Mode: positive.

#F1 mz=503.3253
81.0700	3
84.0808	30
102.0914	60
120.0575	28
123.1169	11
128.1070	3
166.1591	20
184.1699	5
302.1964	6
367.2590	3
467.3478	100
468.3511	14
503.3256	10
Precursor loses HCl to 467.3478. Fragments with one fitting formula: 166.1591 C11H20N+, 123.1169 C9H15+, 102.0914 C5H12NO+, 84.0808 C5H10N+. Often a marker: 84.0808 (lysine or pipecolate immonium); isomers are possible. tR 2.9 min.

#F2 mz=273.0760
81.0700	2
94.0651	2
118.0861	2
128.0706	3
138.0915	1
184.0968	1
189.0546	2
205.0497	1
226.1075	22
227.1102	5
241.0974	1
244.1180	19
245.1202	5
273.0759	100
Tentative composition C15H13O5+. tR 2.9 min.

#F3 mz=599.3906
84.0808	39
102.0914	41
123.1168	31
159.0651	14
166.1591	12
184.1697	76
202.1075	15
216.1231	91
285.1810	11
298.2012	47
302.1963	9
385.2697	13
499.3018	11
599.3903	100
Candidate ion formulas, none certain: C31H55N2O9+ (97% of fragment height). Assuming C31H55N2O9+: assigned ions: 499.3018 C25H43N2O8+, 385.2697 C20H37N2O5+, 302.1963 C15H28NO5+, 298.2012 C16H28NO4+, 285.1810 C14H25N2O4+, 216.1231 C10H18NO4+, 202.1075 C9H16NO4+, 184.1697 C11H22NO+, 166.1591 C11H20N+, 159.0651 C7H11O4+, 123.1168 C9H15+, 102.0914 C5H12NO+, 84.0808 C5H10N+. tR 2.9 min.

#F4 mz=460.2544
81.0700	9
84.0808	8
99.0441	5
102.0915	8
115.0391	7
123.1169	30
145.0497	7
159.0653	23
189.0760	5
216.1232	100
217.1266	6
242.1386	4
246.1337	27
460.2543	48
Tentative composition C22H38NO9+. (p = 0.87). tR 3.0 min.
Peaks:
  81.0700 C6H9+
  84.0808 C5H10N+
  99.0441 C5H7O2+
  102.0915 C5H12NO+
  115.0391 C5H7O3+
  123.1169 C9H15+
  145.0497 C6H9O4+
  159.0653 C7H11O4+
  189.0760 C8H13O5+
  216.1232 C10H18NO4+
  242.1386 C12H20NO4+
  246.1337 C11H20NO5+
  460.2543 C22H38NO9+ (precursor)

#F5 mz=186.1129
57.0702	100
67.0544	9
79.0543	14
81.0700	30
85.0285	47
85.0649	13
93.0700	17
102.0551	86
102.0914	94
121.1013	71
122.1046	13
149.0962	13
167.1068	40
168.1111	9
Likely formula C9H15NO3 ([M+H]+, ion C9H16NO3+). (p = 0.83). tR 3.0 min.
Peaks:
  57.0702 C4H9+ (C5H7NO3 lost)
  67.0544 C5H7+ (C4H9NO3 lost)
  79.0543 C6H7+ (C3H9NO3 lost)
  81.0700 C6H9+ (C3H7NO3 lost)
  85.0285 C4H5O2+ (C5H11NO lost)
  85.0649 C5H9O+ (C4H7NO2 lost)
  93.0700 C7H9+ (C2H7NO3 lost)
  102.0551 C4H8NO2+ (C5H8O lost)
  102.0914 C5H12NO+ (C4H4O2 lost)
Ranked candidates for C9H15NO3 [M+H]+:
  7% CC(=O)CC(=O)NC(=O)CC(C)C (in silico)
  6% 2-methyl-N-(3-oxobutanoyl)butanamide, CCC(C)C(=O)NC(=O)CC(C)=O
  4% N-(3-oxobutanoyl)pentanamide, CCCCC(=O)NC(=O)CC(C)=O
  83% not listed

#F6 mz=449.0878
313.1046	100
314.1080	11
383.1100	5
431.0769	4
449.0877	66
[M+Na]+ of C19H22O9S; best candidate, uncertain: Cyclosulfoxicurvularin, CC1CCCC2C(C(=O)c3c(O)cc(O)cc3CC(=O)O1)C(O)(C(=O)O)C[S+]2[O-]. (p = 0.68). tR 3.0 min.
Peaks:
  313.1046 C16H18NaO5+ (C3H4O4S lost)
  383.1100 C19H20NaO7+ (H2O2S lost)
  449.0877 C19H22NaO9S+ (precursor)
Ranked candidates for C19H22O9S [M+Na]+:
  68% Cyclosulfoxicurvularin, CC1CCCC2C(C(=O)c3c(O)cc(O)cc3CC(=O)O1)C(O)(C(=O)O)C[S+]2[O-]
  3% CC1CCCC(S(=O)CC(=O)C(=O)O)CC(=O)c2c(O)cc(O)cc2CC(=O)O1 (in silico)
  29% not listed

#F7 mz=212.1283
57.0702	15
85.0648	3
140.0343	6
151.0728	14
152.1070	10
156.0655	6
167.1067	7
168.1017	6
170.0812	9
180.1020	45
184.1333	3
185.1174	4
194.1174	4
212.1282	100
Likely formula C11H17NO3 ([M+H]+, ion C11H18NO3+). (p = 0.80). tR 3.0 min.
Peaks:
  57.0702 C4H9+ (C7H9NO3 lost)
  85.0648 C5H9O+ (C6H9NO2 lost)
  140.0343 C6H6NO3+ (C5H12 lost)
  152.1070 C9H14NO+ (C2H4O2 lost)
  156.0655 C7H10NO3+ (C4H8 lost)
  167.1067 C10H15O2+ (CH3NO lost)
  168.1017 C9H14NO2+ (C2H4O lost)
  170.0812 C8H12NO3+ (C3H6 lost)
  180.1020 C10H14NO2+ (CH4O lost)
  184.1333 C10H18NO2+ (CO lost)
  185.1174 C10H17O3+ (HCN lost)
  194.1174 C11H16NO2+ (H2O lost)
  212.1282 C11H18NO3+ (precursor)

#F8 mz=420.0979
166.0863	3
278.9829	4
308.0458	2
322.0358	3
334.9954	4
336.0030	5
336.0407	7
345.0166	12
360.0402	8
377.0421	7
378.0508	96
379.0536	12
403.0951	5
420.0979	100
Likely iron adduct ion: FeC18H24N2O6+. (p = 0.83). tR 3.2 min.

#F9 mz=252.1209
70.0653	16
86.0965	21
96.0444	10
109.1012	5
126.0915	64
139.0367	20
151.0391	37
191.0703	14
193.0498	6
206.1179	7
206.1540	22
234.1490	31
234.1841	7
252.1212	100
Tentative composition C11H19NNaO4+. A better scan would help confirm this. (p = 0.74). tR 3.3 min.
Peaks:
  70.0653 C4H8N+ (C7H11NaO4 lost)
  86.0965 C5H12N+ (C6H7NaO4 lost)
  96.0444 C5H6NO+ (C6H13NaO3 lost)
  109.1012 C8H13+ (C3H6NNaO4 lost)
  126.0915 C7H12NO+ (C4H7NaO3 lost)
  139.0367 C5H8NaO3+ (C6H11NO lost)
  151.0391 C8H7O3+ (C3H12NNaO lost)
  252.1212 C11H19NNaO4+ (precursor)

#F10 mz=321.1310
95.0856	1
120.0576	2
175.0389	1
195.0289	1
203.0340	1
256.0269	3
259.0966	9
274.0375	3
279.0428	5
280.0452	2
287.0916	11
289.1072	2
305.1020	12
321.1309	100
Tentative composition C15H22NaO6+. Another ion of the same compound would help confirm this. tR 3.3 min.

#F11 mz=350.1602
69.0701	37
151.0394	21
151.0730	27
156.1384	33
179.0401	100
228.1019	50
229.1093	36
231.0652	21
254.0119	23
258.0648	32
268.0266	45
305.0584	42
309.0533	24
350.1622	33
The ion is C18H24NO6+. A better scan would help confirm this. tR 3.3 min.

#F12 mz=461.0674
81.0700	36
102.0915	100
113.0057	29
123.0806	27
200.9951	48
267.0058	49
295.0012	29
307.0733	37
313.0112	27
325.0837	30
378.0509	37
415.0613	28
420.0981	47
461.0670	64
Likely formula C19H21ClO9S ([M+H]+, ion C19H22ClO9S+). (p = 0.86). tR 3.3 min.
Peaks:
  81.0700 C6H9+
  113.0057 C5H5OS+
  123.0806 C8H11O+
  200.9951 C8H6ClO4+
  267.0058 C12H8ClO5+ (C7H14O4S lost)
  295.0012 C13H8ClO6+ (C6H14O3S lost)
  307.0733 C16H16ClO4+ (C3H6O5S lost)
  313.0112 C13H10ClO7+ (C6H12O2S lost)
  325.0837 C16H18ClO5+ (C3H4O4S lost)
  378.0509 C18H15ClO7+•
  415.0613 C18H20ClO7S+ (CH2O2 lost)
  461.0670 C19H22ClO9S+ (precursor)

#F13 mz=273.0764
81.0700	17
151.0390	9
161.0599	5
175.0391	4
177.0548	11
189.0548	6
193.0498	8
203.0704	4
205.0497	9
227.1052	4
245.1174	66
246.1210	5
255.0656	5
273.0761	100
Likely formula C15H12O5 ([M+H]+, ion C15H13O5+). tR 3.5 min.

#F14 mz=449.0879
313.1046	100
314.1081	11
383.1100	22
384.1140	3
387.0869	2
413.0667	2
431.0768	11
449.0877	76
[M+Na]+ of C19H22O9S; best candidate, uncertain: Cyclosulfoxicurvularin, CC1CCCC2C(C(=O)c3c(O)cc(O)cc3CC(=O)O1)C(O)(C(=O)O)C[S+]2[O-]. (p = 0.68). tR 3.6 min.
Peaks:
  313.1046 C16H18NaO5+ (C3H4O4S lost)
  383.1100 C19H20NaO7+ (H2O2S lost)
  431.0768 C19H20NaO8S+ (H2O lost)
  449.0877 C19H22NaO9S+ (precursor)
Ranked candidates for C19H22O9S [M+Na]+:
  68% Cyclosulfoxicurvularin, CC1CCCC2C(C(=O)c3c(O)cc(O)cc3CC(=O)O1)C(O)(C(=O)O)C[S+]2[O-]
  3% CC1CCCC(S(=O)CC(=O)C(=O)O)CC(=O)c2c(O)cc(O)cc2CC(=O)O1 (in silico)
  29% not listed

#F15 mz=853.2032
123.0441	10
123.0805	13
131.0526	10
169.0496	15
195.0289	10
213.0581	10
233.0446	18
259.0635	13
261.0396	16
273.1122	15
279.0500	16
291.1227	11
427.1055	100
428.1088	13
Tentative composition C38H45O18S2+. (p = 0.60). tR 3.6 min.
Peaks:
  123.0441 C7H7O2+
  123.0805 C8H11O+
  131.0526 C6H11OS+
  169.0496 C8H9O4+
  213.0581 C10H13O3S+
  259.0635 C11H15O5S+
  273.1122 C16H17O4+
  427.1055 C19H23O9S+

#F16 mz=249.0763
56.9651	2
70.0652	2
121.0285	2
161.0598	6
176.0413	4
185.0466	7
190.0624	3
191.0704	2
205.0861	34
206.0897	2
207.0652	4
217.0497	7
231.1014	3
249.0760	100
Likely formula C13H12O5 ([M+H]+, ion C13H13O5+). (p = 0.87). tR 3.7 min.
Peaks:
  121.0285 C7H5O2+ (C6H8O3 lost)
  161.0598 C10H9O2+ (C3H4O3 lost)
  191.0704 C11H11O3+ (C2H2O2 lost)
  205.0861 C12H13O3+ (CO2 lost)
  207.0652 C11H11O4+ (C2H2O lost)
  217.0497 C12H9O4+ (CH4O lost)
  249.0760 C13H13O5+ (precursor)

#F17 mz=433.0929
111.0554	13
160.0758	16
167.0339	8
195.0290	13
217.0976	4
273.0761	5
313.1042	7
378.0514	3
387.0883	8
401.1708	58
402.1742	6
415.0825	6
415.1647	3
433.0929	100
The ion is C19H22NaO8S+. Another ion of the same compound would help confirm this. tR 3.7 min.

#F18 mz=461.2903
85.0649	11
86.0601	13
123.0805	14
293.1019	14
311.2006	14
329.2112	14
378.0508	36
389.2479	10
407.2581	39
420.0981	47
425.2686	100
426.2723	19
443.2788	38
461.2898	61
Likely formula C27H40O6 ([M+H]+, ion C27H41O6+). (p = 0.78). tR 3.8 min.
Peaks:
  85.0649 C5H9O+
  123.0805 C8H11O+
  293.1019 C15H17O6+ (C12H24 lost)
  311.2006 C21H27O2+ (C6H14O4 lost)
  329.2112 C21H29O3+ (C6H12O3 lost)
  389.2479 C27H33O2+ (H8O4 lost)
  407.2581 C27H35O3+ (3 H2O lost)
  425.2686 C27H37O4+ (2 H2O lost)
  443.2788 C27H39O5+ (H2O lost)
  461.2898 C27H41O6+ (precursor)

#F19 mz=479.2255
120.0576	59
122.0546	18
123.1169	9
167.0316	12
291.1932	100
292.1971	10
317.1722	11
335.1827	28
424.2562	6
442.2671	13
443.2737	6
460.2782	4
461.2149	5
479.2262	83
Candidate ion formulas, none certain: C23H36NaO9+ (64% of fragment height). Precursor loses C6H10O5 to 317.1722. Fragments with one fitting formula: 123.1169 C9H15+. tR 3.8 min.

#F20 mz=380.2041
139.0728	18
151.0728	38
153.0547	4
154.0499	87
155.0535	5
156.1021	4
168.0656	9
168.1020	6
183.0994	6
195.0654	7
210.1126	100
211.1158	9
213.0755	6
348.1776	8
Fragments with one fitting formula: 168.0656 C8H10NO3+, 154.0499 C7H8NO3+. tR 3.8 min.

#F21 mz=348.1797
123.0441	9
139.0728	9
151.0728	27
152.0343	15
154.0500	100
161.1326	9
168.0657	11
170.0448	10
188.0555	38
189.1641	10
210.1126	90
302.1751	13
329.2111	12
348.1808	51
Likely formula C19H25NO5 ([M+H]+, ion C19H26NO5+). A better scan would help confirm this. (p = 0.83). tR 3.8 min.
Peaks:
  123.0441 C7H7O2+
  152.0343 C7H6NO3+ (C12H20O2 lost)
  154.0500 C7H8NO3+ (C12H18O2 lost)
  161.1326 C12H17+ (C7H9NO5 lost)
  168.0657 C8H10NO3+ (C11H16O2 lost)
  170.0448 C7H8NO4+ (C12H18O lost)
  188.0555 C7H10NO5+ (C12H16 lost)
  189.1641 C14H21+ (C5H5NO5 lost)
  210.1126 C11H16NO3+ (C8H10O2 lost)
  302.1751 C18H24NO3+ (CH2O2 lost)
  348.1808 C19H26NO5+ (precursor)

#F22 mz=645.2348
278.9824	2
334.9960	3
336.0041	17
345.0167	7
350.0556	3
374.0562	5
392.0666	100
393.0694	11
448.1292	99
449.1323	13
Tentative composition C33H39O13+. The selected precursor is its M+2 isotope peak. tR 3.9 min.

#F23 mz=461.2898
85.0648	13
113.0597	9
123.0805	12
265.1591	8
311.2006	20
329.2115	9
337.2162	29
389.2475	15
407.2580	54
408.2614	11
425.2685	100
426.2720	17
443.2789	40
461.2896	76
Likely formula C27H40O6 ([M+H]+, ion C27H41O6+). (p = 0.78). tR 4.0 min.
Peaks:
  85.0648 C5H9O+
  113.0597 C6H9O2+
  123.0805 C8H11O+
  311.2006 C21H27O2+ (C6H14O4 lost)
  329.2115 C21H29O3+ (C6H12O3 lost)
  389.2475 C27H33O2+ (H8O4 lost)
  407.2580 C27H35O3+ (3 H2O lost)
  425.2685 C27H37O4+ (2 H2O lost)
  443.2789 C27H39O5+ (H2O lost)
  461.2896 C27H41O6+ (precursor)

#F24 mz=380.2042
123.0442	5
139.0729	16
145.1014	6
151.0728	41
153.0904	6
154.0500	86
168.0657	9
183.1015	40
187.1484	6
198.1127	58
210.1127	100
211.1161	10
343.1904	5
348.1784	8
Candidate ion formulas, none certain: C18H31NNaO6+ (81% of fragment height). Fragments with one fitting formula: 168.0657 C8H10NO3+, 154.0500 C7H8NO3+, 145.1014 C11H13+, 123.0442 C7H7O2+. tR 4.0 min.

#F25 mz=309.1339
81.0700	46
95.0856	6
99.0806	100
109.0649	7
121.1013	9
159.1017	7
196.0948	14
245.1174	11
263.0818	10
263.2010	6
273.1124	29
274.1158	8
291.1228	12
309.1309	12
Likely formula C16H20O6 ([M+H]+, ion C16H21O6+). (p = 0.86). tR 4.1 min.
Peaks:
  81.0700 C6H9+
  95.0856 C7H11+
  99.0806 C6H11O+
  109.0649 C7H9O+
  121.1013 C9H13+ (C7H8O6 lost)
  159.1017 C8H15O3+ (C8H6O3 lost)
  245.1174 C15H17O3+ (CH2O2 + H2O lost)
  273.1124 C16H17O4+ (2 H2O lost)
  291.1228 C16H19O5+ (H2O lost)
  309.1309 C16H21O6+ (precursor)
Ranked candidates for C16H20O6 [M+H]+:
  16% Curvulone C, CC1CCCC(CC(=O)c2c(O)cc(O)cc2CC(=O)O)O1
  11% 11-Hydroxycurvularin, CC1CCCC(O)CC(=O)c2c(O)cc(O)cc2CC(=O)O1
  5% CC1CCCC(CC(O)C2OC(=O)c3c(O)cc(O)cc32)O1
  68% not listed

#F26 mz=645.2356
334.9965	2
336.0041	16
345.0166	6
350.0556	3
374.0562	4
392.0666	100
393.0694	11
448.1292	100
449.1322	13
Candidate ion formulas, none certain: C32H38N4NaO7S+ (100% of fragment height). tR 4.1 min.

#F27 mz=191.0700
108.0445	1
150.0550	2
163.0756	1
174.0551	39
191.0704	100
The ion is C11H11O3+. A better scan would help confirm this. tR 4.1 min.

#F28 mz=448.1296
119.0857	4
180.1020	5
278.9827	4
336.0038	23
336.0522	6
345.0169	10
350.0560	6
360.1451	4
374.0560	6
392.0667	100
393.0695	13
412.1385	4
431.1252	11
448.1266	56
Candidate ion formulas, none certain: C18H28NO8P2+ (83% of fragment height). Precursor loses C4H8 to 392.0667. tR 4.1 min.

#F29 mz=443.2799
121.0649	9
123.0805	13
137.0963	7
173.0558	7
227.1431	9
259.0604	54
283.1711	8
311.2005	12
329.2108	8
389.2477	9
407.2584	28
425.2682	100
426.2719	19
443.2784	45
Likely formula C27H38O5 ([M+H]+, ion C27H39O5+). (p = 0.74). tR 4.1 min.
Peaks:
  121.0649 C8H9O+
  123.0805 C8H11O+
  137.0963 C9H13O+
  227.1431 C16H19O+
  259.0604 C14H11O5+ (C13H28 lost)
  311.2005 C21H27O2+ (C6H12O3 lost)
  329.2108 C21H29O3+ (C6H10O2 lost)
  389.2477 C27H33O2+ (3 H2O lost)
  407.2584 C27H35O3+ (2 H2O lost)
  425.2682 C27H37O4+ (H2O lost)
  443.2784 C27H39O5+ (precursor)

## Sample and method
Source: Alternaria
Instrument: Q Exactive
Material: fungal culture extract
Extract: ethyl acetate
Method: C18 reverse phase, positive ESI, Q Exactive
Time: 3 weeks
Title: Chemical and Genetic Fungal Diversity
